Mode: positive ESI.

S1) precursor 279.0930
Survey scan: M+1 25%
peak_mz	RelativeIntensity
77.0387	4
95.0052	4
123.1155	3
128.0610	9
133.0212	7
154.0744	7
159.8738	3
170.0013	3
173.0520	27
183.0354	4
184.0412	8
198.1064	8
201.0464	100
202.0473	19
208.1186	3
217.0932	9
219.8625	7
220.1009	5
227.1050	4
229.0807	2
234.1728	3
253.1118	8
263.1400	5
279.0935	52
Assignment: Tentatively Triphenylphosphine oxide, O=P(c1ccccc1)(c1ccccc1)c1ccccc1 (C18H15OP, [M+H]+). tR 653 s. Collision energy 15.
Ranked candidates for C18H15OP [M+H]+: Triphenylphosphine oxide, O=P(c1ccccc1)(c1ccccc1)c1ccccc1: 0.68; not listed: 0.32
Peak formulas, by exact mass: 201.0464 = C12H10OP+ (loss of C6H6); 279.0935 = precursor

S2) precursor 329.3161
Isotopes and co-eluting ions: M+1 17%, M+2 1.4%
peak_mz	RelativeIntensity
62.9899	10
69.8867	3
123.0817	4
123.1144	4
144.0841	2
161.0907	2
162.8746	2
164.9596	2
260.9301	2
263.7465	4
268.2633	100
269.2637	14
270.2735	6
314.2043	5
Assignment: C19H41N2O2+; most likely C19H40N2O2 as [M+H]+. No structure assigned. A better scan would help confirm this. tR 653 s. Collision energy 15.
Ranked candidates for C19H40N2O2 [M+H]+: N,N-dimethyl-3-(tetradecanoylamino)propan-1-amine oxide, CCCCCCCCCCCCCC(=O)NCCC[N+](C)(C)[O-]: 0.42; not listed: 0.58
Peak formulas, by exact mass: 123.1144 = C9H15+; 268.2633 = C17H34NO+ (loss of C2H7NO)

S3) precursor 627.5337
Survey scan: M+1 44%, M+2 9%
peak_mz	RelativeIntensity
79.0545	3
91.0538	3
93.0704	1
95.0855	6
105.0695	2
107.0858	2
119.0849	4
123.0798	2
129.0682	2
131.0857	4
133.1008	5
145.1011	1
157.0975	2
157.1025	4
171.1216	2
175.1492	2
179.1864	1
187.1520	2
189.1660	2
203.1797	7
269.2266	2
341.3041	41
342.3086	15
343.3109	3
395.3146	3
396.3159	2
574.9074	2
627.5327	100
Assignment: Tentative composition C41H71O4+. tR 653 s. Collision energy 15.
Peak formulas, by exact mass: 79.0545 = C6H7+; 91.0538 = C7H7+; 95.0855 = C7H11+; 105.0695 = C8H9+; 107.0858 = C8H11+; 119.0849 = C9H11+; 123.0798 = C8H11O+; 129.0682 = C10H9+; 131.0857 = C10H11+; 133.1008 = C10H13+; 175.1492 = C13H19+; 203.1797 = C15H23+; 341.3041 = C21H41O3+; 395.3146 = C24H43O4+; 627.5327 = precursor

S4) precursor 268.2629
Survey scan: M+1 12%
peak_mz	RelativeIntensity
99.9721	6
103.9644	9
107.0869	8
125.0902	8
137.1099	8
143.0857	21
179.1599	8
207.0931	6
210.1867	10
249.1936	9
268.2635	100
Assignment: Tentative composition C17H34NO+. A better scan would help confirm this. tR 654 s. Collision energy 15.

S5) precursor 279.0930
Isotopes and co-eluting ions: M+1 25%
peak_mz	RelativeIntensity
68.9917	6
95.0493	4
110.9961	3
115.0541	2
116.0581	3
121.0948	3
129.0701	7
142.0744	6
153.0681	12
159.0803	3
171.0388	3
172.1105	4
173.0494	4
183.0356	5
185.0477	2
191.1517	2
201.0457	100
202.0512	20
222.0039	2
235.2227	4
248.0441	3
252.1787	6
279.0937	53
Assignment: Likely Triphenylphosphine oxide, O=P(c1ccccc1)(c1ccccc1)c1ccccc1 (C18H15OP, [M+H]+). tR 654 s. Collision energy 15.
Ranked candidates for C18H15OP [M+H]+: Triphenylphosphine oxide, O=P(c1ccccc1)(c1ccccc1)c1ccccc1: 0.84; 2-diphenylphosphanylphenol, Oc1ccccc1P(c1ccccc1)c1ccccc1: 0.05; 4-diphenylphosphanylphenol, Oc1ccc(P(c2ccccc2)c2ccccc2)cc1: 0.04; not listed: 0.07
Peak formulas, by exact mass: 201.0457 = C12H10OP+ (loss of C6H6); 279.0937 = precursor

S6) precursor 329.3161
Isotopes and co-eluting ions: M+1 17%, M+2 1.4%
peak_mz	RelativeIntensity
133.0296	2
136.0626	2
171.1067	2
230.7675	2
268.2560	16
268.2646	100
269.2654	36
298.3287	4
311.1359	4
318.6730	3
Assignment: C19H41N2O2+; most likely C19H40N2O2 as [M+H]+. No structure assigned. A better scan would help confirm this. tR 654 s. Collision energy 15.
Ranked candidates for C19H40N2O2 [M+H]+: N,N-dimethyl-3-(tetradecanoylamino)propan-1-amine oxide, CCCCCCCCCCCCCC(=O)NCCC[N+](C)(C)[O-]: 0.42; not listed: 0.58
Peak formulas, by exact mass: 268.2646 = C17H34NO+ (loss of C2H7NO)

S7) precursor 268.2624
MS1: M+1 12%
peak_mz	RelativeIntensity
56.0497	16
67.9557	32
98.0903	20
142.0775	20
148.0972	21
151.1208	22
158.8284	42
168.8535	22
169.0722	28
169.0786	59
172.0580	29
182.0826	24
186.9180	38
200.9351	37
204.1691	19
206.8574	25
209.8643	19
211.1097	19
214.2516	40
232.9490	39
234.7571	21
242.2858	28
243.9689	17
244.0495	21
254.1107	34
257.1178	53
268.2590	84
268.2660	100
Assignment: Tentative composition C17H34NO+. A better scan would help confirm this. Much of the strong signal is not assigned to this ion. tR 655 s. Collision energy 15.

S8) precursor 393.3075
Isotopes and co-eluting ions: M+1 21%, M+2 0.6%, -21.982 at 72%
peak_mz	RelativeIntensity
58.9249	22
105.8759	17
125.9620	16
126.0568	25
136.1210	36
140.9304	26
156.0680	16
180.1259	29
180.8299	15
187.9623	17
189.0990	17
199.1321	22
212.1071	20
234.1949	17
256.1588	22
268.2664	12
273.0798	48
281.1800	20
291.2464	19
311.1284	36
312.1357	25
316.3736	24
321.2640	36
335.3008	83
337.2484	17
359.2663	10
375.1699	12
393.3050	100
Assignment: Tentative composition C21H42N2NaO3+. Another ion of the same compound would help confirm this. tR 655 s. Collision energy 15.

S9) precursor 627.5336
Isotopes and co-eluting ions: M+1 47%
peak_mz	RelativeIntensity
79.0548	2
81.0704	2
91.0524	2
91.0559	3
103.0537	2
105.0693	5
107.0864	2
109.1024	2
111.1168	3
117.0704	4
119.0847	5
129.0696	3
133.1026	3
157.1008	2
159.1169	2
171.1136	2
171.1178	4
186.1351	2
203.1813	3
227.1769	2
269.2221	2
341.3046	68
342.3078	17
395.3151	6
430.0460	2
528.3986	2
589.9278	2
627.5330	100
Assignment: Tentative composition C41H71O4+. tR 655 s. Collision energy 15.
Peak formulas, by exact mass: 105.0693 = C8H9+; 117.0704 = C9H9+; 119.0847 = C9H11+; 129.0696 = C10H9+; 171.1178 = C13H15+; 341.3046 = C21H41O3+; 395.3151 = C24H43O4+; 627.5330 = precursor

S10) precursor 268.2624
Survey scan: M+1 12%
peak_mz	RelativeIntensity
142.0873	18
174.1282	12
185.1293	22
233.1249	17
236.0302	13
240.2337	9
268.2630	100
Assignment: Tentative composition C17H34NO+. A better scan would help confirm this. tR 655 s. Collision energy 15.

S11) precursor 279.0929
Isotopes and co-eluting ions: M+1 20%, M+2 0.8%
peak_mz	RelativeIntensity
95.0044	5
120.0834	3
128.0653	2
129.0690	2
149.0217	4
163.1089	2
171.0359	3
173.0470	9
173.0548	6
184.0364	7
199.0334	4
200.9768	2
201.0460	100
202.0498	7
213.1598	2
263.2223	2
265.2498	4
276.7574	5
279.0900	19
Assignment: C18H15OP, seen as [M+H]+; assigned to Triphenylphosphine oxide, O=P(c1ccccc1)(c1ccccc1)c1ccccc1. Class: Benzene and substituted derivatives. A better scan would help confirm this. tR 656 s. Collision energy 15.
Ranked candidates for C18H15OP [M+H]+: Triphenylphosphine oxide, O=P(c1ccccc1)(c1ccccc1)c1ccccc1: 0.93; not listed: 0.07
Peak formulas, by exact mass: 201.0460 = C12H10OP+ (loss of C6H6); 279.0900 = precursor

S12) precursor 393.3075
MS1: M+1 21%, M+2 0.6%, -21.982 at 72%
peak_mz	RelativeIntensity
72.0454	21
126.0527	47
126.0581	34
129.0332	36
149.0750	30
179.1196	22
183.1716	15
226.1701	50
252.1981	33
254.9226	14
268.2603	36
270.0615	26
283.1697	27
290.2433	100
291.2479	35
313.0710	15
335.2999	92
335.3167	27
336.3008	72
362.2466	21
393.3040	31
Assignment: [M+Na]+ of C21H42N2O3; probably Myristamidopropyl betaine, CCCCCCCCCCCCCC(=O)NCCC[N+](C)(C)CC(=O)[O-] or a near isomer. Another ion of the same compound would help confirm this. tR 656 s. Collision energy 15.
Peak formulas, by exact mass: 72.0454 = C3H6NO+; 183.1716 = C12H23O+; 268.2603 = C17H34NO+; 335.2999 = C19H40N2NaO+ (loss of C2H2O2); 393.3040 = precursor

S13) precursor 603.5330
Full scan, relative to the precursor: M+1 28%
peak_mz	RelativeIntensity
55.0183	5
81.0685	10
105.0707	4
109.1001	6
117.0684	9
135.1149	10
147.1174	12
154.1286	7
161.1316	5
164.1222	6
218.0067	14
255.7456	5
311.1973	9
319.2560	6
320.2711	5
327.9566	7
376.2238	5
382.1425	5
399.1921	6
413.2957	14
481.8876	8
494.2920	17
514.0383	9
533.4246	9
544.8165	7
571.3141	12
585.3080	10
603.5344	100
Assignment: Tentative composition C39H71O4+. tR 656 s. Collision energy 15.

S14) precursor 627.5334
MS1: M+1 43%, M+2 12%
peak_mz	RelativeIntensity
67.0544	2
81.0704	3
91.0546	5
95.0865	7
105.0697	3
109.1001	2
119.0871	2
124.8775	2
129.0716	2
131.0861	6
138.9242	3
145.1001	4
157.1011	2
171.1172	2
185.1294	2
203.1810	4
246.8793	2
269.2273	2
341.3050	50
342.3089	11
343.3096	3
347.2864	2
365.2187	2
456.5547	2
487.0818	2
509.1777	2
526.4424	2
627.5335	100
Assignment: Tentative composition C41H71O4+. tR 656 s. Collision energy 15.
Peak formulas, by exact mass: 67.0544 = C5H7+; 81.0704 = C6H9+; 91.0546 = C7H7+; 95.0865 = C7H11+; 105.0697 = C8H9+; 109.1001 = C8H13+; 131.0861 = C10H11+; 145.1001 = C11H13+; 203.1810 = C15H23+; 269.2273 = C20H29+; 341.3050 = C21H41O3+; 627.5335 = precursor

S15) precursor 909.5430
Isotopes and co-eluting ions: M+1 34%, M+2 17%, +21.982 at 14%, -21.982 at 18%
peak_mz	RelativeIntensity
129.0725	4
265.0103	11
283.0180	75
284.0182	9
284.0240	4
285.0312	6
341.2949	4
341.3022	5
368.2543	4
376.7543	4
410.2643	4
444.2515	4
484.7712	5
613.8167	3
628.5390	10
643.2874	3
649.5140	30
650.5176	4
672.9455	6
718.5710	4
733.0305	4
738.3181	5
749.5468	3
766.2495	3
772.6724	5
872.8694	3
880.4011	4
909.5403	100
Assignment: C47H83NaO13P+; most likely C47H83O13P as [M+Na]+. No structure assigned. tR 657 s. Collision energy 15.
Peak formulas, by exact mass: 341.3022 = C21H41O3+; 909.5403 = precursor

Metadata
Acquired on: Waters SYNAPT G2-S
